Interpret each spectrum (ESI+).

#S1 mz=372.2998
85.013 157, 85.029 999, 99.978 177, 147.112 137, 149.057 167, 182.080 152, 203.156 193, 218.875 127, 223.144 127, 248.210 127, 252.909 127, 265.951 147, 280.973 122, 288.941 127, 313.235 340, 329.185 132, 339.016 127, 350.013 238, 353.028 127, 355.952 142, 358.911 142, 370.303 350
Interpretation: The ion is C21H39N3NaO+. This ion alone may not settle the call. Observed at 347 s.

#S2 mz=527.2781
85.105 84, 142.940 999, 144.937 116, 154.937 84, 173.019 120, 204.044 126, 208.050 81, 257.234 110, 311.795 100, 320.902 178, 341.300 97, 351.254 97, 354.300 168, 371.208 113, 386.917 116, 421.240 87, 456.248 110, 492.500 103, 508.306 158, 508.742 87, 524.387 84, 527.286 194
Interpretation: Formula: undetermined. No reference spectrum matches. Observed at 348 s.

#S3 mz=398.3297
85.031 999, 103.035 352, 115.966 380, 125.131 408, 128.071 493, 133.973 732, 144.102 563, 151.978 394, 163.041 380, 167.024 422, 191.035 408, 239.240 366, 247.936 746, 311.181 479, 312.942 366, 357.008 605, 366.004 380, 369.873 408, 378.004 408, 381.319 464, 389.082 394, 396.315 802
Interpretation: Tentative composition C23H44NO4+. A better scan would help confirm this. Observed at 348 s.

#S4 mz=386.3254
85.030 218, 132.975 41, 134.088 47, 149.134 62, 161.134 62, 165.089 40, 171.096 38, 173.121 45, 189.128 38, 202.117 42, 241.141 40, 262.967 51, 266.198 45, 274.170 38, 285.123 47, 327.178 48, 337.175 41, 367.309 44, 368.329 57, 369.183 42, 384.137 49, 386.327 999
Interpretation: Tentative composition C22H44NO4+. A better scan would help confirm this. Observed at 350 s.

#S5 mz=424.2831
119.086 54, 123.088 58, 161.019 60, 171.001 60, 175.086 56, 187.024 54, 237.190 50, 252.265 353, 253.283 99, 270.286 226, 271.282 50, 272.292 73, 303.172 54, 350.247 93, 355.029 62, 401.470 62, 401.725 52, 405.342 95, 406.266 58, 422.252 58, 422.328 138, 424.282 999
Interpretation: Tentative composition C20H43NO6P+. A better scan would help confirm this. Observed at 352 s.

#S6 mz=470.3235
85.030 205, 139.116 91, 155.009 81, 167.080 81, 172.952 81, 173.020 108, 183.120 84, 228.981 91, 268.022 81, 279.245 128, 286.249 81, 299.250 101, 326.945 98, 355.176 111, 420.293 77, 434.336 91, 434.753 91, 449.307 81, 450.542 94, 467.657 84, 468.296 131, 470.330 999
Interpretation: Tentative composition C29H44NO4+. A better scan would help confirm this. Observed at 354 s.

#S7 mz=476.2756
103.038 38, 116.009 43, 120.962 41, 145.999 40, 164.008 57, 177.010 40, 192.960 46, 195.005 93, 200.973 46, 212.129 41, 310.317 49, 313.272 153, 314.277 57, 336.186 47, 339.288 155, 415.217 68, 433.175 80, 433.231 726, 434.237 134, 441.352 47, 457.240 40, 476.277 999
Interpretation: Likely the lipid LPE 16:0 (C21H44NO7P, [M+Na]+). Observed at 354 s.
Assigned peaks: 103.038 C4H7O3+; 145.999 C2H6NNaO3P+; 164.008 C2H8NNaO4P+; 212.129 C11H18NO3+; 313.272 C19H37O3+; 339.288 C19H40NaO3+; 433.231 C19H39NaO7P+ loss of C2H5N; 476.277 C21H44NNaO7P+ precursor

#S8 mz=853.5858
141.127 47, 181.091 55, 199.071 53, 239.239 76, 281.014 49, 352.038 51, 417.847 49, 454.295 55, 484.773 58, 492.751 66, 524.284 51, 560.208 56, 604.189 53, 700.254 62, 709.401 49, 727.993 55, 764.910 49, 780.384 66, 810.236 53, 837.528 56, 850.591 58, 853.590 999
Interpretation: Tentative composition C42H86NaO15+. This ion alone may not settle the call. Observed at 355 s.

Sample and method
Organism or sample type: Homo sapiens
Mass spectrometer: impact
Study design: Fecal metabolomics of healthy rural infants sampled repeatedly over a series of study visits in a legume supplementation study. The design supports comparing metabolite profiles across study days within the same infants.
This injection: material: feces; extract: ethanol-water (9:1); clinical group: healthy; method: C18 reverse phase, ESI positive, Maxis Impact HD; time: day 18
Dataset: Malawi Legume Study
